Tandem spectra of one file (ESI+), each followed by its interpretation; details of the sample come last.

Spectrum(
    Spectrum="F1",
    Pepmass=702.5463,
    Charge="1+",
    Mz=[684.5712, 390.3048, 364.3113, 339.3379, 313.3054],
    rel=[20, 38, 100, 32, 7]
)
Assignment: Ion formula C39H77NO7P+; adduct and structure open. Likely class: Glycerophospholipids. A better scan would help confirm this. RT = 21.9 min

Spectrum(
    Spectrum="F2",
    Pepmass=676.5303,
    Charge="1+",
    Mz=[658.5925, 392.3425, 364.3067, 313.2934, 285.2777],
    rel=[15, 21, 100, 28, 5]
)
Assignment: Best ion formula, uncertain: C37H75NO7P+. A better scan would help confirm this. RT = 21.9 min

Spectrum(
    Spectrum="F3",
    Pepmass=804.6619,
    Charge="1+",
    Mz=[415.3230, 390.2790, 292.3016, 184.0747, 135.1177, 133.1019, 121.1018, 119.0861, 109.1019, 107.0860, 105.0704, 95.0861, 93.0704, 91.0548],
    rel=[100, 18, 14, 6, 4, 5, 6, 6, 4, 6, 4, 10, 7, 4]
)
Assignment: Small ions: 133.1019 C10H13+, 121.1018 C9H13+, 119.0861 C9H11+, 107.0860 C8H11+, 95.0861 C7H11+, 93.0704 C7H9+. RT = 21.9 min

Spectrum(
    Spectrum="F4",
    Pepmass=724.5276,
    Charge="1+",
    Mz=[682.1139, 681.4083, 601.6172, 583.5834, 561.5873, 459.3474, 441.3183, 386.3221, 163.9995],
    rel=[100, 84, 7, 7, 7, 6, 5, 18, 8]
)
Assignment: Ion formula C39H76NNaO7P+; adduct and structure open. A better scan would help confirm this. Much of the strong signal is not assigned to this ion. RT = 21.9 min

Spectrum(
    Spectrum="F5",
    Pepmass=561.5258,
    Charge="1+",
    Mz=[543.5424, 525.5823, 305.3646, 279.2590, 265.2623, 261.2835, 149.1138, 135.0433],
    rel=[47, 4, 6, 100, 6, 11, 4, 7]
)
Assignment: Best ion formula, uncertain: C37H69O3+. A better scan would help confirm this. Much of the strong signal is not assigned to this ion. RT = 21.9 min

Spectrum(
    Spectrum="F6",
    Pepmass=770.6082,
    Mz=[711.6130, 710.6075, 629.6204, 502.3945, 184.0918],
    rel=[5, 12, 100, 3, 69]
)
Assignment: Best ion formula, uncertain: C44H85NO7P+. A better scan would help confirm this. RT = 22.0 min

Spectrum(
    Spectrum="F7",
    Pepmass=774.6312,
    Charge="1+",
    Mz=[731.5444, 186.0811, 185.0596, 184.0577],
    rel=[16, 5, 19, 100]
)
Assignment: Best ion formula, uncertain: C44H87NO7P+. The selected precursor is its M+2 isotope peak. RT = 22.0 min

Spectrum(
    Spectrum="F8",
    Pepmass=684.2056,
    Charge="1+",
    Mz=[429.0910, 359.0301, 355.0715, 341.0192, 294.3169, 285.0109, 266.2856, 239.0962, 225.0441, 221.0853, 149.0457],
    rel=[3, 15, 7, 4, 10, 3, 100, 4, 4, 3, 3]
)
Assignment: Likely siloxane background ion. RT = 22.0 min

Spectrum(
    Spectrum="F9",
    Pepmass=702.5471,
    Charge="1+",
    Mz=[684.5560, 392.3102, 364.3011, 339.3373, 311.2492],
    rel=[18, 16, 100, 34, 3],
    assignment=["", "", "C26H38N+", "", ""]
)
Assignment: Ion formula C39H77NO7P+; adduct and structure open. Likely class: Glycerophospholipids. A better scan would help confirm this. RT = 22.0 min

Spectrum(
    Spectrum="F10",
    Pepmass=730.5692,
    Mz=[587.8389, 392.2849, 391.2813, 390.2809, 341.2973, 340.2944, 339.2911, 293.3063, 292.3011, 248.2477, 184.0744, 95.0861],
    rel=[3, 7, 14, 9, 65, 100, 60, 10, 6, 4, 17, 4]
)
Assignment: Best ion formula, uncertain: C41H79NO7P+. The selected precursor is its M+2 isotope peak. RT = 22.0 min

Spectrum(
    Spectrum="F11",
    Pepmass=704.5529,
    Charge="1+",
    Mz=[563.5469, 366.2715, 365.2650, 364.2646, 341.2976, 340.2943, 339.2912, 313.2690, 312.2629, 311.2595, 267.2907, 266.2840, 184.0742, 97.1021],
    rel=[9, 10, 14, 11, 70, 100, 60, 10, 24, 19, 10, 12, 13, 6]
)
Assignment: Best ion formula, uncertain: C39H77NO7P+. The selected precursor is its M+2 isotope peak. RT = 22.0 min

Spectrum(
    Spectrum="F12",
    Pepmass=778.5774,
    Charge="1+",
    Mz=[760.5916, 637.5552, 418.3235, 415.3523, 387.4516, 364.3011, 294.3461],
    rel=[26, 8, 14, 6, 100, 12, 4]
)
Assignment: Best ion formula, uncertain: C45H81NO7P+. Much of the strong signal is not assigned to this ion. RT = 22.1 min

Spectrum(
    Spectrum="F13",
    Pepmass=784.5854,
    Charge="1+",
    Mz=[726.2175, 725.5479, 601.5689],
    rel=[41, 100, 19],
    assignment=["", "C40H79NaO7P+ loss of C2H5NO", ""]
)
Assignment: A weak lead: PC 34:0, C42H84NO8P, [M+Na]+. RT = 22.1 min

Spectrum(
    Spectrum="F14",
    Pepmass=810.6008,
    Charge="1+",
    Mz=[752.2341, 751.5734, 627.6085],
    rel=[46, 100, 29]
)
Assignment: Ion formula C44H86NNaO8P+; adduct and structure open. A better scan would help confirm this. Much of the strong signal is not assigned to this ion. RT = 22.2 min

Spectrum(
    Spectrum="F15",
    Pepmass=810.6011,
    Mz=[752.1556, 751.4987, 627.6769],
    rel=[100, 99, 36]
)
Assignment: Best ion formula, uncertain: C44H86NNaO8P+. A better scan would help confirm this. Much of the strong signal is not assigned to this ion. RT = 22.4 min

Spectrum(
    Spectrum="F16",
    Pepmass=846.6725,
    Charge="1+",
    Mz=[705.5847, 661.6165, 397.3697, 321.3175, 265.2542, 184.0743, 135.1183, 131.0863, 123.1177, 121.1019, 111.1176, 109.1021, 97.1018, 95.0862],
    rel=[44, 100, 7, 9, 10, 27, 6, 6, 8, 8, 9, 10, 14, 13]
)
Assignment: Small ions: 131.0863 C10H11+, 123.1177 C9H15+, 121.1019 C9H13+, 111.1176 C8H15+, 109.1021 C8H13+, 97.1018 C7H13+, 95.0862 C7H11+. RT = 22.4 min

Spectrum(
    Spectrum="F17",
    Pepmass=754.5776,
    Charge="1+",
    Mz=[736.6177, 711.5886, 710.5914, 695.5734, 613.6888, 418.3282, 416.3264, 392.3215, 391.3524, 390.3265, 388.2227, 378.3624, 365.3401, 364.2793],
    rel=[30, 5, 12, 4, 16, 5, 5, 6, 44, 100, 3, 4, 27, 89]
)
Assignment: Best ion formula, uncertain: C43H81NO7P+. A better scan would help confirm this. RT = 22.5 min

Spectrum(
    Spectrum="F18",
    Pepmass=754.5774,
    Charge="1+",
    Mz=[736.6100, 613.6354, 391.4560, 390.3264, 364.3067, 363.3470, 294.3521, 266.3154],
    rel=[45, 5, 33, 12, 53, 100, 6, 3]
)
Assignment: Best ion formula, uncertain: C43H81NO7P+. A better scan would help confirm this. RT = 22.6 min

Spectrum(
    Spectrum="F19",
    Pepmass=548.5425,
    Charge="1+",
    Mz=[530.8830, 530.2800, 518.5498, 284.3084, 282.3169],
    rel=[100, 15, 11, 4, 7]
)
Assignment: Ion formula C36H70NO2+; adduct and structure open. A better scan would help confirm this. Much of the strong signal is not assigned to this ion. RT = 22.6 min

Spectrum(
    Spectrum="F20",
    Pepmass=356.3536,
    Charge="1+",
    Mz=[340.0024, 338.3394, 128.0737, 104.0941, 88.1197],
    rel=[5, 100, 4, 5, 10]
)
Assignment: Best ion formula, uncertain: C22H46NO2+. RT = 22.6 min

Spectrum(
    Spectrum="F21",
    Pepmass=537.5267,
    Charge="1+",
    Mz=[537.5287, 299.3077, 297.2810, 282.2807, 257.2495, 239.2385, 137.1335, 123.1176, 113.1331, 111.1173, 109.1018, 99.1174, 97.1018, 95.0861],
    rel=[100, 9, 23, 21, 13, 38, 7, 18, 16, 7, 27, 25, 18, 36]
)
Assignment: Tentative formulas, best first: C35H69O3+, score 0.85. The first would be C35H68O3 as [M+H]+. If C35H69O3+: assigned ions: 297.2810 C19H37O2+, 257.2495 C16H33O2+, 239.2385 C16H31O+, 137.1335 C10H17+, 123.1176 C9H15+, 113.1331 C8H17+, 111.1173 C8H15+, 109.1018 C8H13+, 99.1174 C7H15+, 97.1018 C7H13+, 95.0861 C7H11+. RT = 22.7 min

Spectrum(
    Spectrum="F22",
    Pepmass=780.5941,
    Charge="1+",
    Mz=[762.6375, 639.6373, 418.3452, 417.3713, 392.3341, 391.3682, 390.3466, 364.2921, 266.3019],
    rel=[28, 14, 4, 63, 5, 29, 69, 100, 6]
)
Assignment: Best ion formula, uncertain: C45H83NO7P+. A better scan would help confirm this. RT = 22.7 min

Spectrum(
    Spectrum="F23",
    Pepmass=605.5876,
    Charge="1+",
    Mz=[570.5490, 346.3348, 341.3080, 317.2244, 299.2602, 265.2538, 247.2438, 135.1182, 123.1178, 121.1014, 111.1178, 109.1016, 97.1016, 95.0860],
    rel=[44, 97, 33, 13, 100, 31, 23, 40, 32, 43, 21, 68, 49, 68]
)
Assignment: Likely inorganic or metal-containing ion. A better scan would help confirm this. RT = 22.8 min

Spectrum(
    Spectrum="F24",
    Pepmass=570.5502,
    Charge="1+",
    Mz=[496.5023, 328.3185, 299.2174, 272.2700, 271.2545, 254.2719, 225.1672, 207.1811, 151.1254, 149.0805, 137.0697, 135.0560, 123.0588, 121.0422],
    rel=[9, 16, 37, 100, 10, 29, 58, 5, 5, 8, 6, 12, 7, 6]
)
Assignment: Best ion formula, uncertain: C35H72NO4+. A better scan would help confirm this. Much of the strong signal is not assigned to this ion. RT = 22.8 min

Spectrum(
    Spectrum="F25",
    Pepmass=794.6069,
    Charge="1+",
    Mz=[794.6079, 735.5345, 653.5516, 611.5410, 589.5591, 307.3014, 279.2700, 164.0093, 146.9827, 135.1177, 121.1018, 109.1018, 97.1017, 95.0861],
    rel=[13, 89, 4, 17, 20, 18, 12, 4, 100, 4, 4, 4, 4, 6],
    assignment=["C44H86NNaO7P+ (precursor)", "C41H77NaO7P+ loss of C3H9N", "", "", "C39H73O3+", "C21H39O+", "C19H35O+", "", "C2H5NaO4P+", "C10H15+", "C9H13+", "", "", "C7H11+"]
)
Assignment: A weak lead: PC O-36:2, C44H86NO7P, [M+Na]+. RT = 22.9 min

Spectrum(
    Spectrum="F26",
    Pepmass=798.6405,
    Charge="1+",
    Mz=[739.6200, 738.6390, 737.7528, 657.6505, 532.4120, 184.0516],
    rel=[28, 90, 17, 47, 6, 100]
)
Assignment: Ion formula C46H89NO7P+; adduct and structure open. A better scan would help confirm this. RT = 22.9 min

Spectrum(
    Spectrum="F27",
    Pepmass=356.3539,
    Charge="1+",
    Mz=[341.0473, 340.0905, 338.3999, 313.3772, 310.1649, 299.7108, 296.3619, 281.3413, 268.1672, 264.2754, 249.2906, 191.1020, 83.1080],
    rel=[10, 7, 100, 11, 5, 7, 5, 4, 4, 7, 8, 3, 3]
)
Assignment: Ion formula C22H46NO2+; adduct and structure open. Much of the strong signal is not assigned to this ion. RT = 22.9 min

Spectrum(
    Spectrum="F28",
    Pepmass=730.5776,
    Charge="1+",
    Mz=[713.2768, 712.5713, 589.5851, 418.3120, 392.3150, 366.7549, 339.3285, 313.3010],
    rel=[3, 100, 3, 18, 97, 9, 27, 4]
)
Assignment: Ion formula C41H81NO7P+; adduct and structure open. RT = 23.1 min

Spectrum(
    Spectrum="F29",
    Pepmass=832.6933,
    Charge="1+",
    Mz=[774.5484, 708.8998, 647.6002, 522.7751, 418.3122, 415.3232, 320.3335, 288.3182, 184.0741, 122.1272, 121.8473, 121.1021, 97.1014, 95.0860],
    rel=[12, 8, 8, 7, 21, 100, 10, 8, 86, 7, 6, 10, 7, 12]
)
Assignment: Small ions: 121.1021 C9H13+, 97.1014 C7H13+, 95.0860 C7H11+. RT = 23.1 min

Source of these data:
Organism or sample type: Homo sapiens
Mass spectrometer: LTQ Orbitrap Velos
Strain: HEK293T
Treatment: viral protein N plasmid
Material: cells
Time: 48 h
Study: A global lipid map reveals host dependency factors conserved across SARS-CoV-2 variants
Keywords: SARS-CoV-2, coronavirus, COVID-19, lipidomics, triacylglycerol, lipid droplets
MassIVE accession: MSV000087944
